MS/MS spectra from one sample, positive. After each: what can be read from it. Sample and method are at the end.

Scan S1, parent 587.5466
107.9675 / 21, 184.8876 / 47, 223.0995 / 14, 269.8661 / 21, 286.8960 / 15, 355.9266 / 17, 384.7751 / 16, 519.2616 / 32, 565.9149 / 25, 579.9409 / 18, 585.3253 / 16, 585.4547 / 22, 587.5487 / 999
Reads as inorganic or metal-containing ion. This scan alone may not settle the call. It comes off at 7.7 min.

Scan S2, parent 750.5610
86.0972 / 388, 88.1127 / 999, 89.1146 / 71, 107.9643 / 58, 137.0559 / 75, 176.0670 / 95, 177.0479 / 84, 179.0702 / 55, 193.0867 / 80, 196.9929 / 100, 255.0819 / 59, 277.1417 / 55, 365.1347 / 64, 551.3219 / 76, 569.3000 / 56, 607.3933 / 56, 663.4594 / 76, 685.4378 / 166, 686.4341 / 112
Small ions: 88.1127 C5H14N+, 86.0972 C5H12N+. It comes off at 8.0 min.

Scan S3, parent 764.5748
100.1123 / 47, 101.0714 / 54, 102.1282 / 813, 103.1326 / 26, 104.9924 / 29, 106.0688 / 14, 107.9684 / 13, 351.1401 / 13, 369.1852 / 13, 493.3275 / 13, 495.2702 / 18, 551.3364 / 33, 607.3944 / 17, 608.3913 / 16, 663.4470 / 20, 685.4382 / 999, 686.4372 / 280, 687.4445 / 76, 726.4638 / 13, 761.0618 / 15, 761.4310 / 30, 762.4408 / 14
Small ions: 102.1282 C6H16N+, 101.0714 C4H9N2O+. It comes off at 8.2 min.

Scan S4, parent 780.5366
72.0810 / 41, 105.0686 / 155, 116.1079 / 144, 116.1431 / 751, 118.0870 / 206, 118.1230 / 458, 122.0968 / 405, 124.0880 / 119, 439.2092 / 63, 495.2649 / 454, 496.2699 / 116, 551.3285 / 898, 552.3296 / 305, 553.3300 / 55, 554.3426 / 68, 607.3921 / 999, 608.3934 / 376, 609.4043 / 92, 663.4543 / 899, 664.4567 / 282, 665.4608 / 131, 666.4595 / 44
Small ions: 122.0968 C8H12N+, 118.1230 C6H16NO+, 118.0870 C5H12NO2+, 116.1431 C7H18N+. It comes off at 8.3 min.

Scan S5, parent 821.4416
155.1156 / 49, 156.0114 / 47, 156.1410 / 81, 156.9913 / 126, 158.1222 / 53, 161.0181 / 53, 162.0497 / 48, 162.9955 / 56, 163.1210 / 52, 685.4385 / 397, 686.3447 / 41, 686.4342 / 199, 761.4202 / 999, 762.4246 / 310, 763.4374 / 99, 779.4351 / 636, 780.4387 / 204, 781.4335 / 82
Precursor loses C2H2O to 779.4351, C2H4O2 to 761.4202. It comes off at 8.4 min.

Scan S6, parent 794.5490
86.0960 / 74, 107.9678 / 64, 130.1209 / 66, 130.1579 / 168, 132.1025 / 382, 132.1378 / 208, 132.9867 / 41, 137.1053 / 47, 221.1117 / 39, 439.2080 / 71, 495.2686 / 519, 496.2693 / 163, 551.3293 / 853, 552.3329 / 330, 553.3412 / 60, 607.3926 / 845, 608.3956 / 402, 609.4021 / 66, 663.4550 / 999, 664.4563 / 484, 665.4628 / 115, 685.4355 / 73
Small ions: 132.1378 C7H18NO+, 86.0960 C5H12N+. It comes off at 8.4 min.

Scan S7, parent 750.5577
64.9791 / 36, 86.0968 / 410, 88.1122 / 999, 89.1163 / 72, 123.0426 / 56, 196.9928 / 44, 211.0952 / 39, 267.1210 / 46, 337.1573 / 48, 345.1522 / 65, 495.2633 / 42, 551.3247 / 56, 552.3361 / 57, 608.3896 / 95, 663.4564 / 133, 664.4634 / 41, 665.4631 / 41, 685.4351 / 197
Small ions: 88.1122 C5H14N+, 86.0968 C5H12N+. It comes off at 8.7 min.

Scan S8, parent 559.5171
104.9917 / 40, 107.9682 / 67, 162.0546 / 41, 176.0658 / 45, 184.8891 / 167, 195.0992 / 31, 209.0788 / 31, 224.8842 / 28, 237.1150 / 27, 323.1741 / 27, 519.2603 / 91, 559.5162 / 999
Reads as inorganic or metal-containing ion. This scan alone may not settle the call. It comes off at 9.2 min.

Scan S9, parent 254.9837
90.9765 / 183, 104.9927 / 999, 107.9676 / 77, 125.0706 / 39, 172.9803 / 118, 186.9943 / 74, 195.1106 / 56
Probably not a sample metabolite as such: salt cluster ion, C5H7O6Na4+. It comes off at 9.3 min.

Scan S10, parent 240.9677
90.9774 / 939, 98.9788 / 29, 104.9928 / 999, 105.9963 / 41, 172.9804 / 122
Probably not a sample metabolite as such: salt cluster ion, C4H5O6Na4+. It comes off at 9.3 min.

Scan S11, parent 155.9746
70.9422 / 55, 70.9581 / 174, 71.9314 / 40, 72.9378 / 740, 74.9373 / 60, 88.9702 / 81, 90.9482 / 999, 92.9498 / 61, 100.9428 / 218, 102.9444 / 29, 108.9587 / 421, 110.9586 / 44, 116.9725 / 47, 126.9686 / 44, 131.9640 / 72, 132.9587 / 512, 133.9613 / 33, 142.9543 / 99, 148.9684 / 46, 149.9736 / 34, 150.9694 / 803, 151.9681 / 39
Reads as inorganic or metal-containing ion. It comes off at 9.5 min.

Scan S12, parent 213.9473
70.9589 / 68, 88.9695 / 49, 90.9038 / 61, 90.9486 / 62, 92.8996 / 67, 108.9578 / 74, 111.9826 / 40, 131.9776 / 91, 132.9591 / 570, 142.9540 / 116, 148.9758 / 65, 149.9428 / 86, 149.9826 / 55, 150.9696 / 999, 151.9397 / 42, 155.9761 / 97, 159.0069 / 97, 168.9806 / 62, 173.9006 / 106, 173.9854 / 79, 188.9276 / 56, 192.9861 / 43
Reads as inorganic or metal-containing ion. It comes off at 9.6 min.

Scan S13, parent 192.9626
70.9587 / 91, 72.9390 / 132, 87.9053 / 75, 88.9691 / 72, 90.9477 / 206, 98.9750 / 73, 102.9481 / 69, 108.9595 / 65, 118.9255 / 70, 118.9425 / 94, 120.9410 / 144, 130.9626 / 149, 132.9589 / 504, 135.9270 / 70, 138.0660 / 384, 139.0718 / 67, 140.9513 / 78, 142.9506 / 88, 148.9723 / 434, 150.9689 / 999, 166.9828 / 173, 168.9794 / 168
Reads as inorganic or metal-containing ion. This scan alone may not settle the call. It comes off at 9.7 min.

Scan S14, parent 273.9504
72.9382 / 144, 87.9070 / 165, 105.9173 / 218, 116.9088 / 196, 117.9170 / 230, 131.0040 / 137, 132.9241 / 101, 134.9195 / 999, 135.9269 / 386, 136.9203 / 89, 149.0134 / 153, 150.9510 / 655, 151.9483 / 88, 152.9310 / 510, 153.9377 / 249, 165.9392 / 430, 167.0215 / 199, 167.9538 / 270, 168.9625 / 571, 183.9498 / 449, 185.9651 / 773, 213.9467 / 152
Reads as inorganic or metal-containing ion. It comes off at 9.7 min.

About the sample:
Mass spectrometer: impact HD
Sample: run type: pooled QC
Project: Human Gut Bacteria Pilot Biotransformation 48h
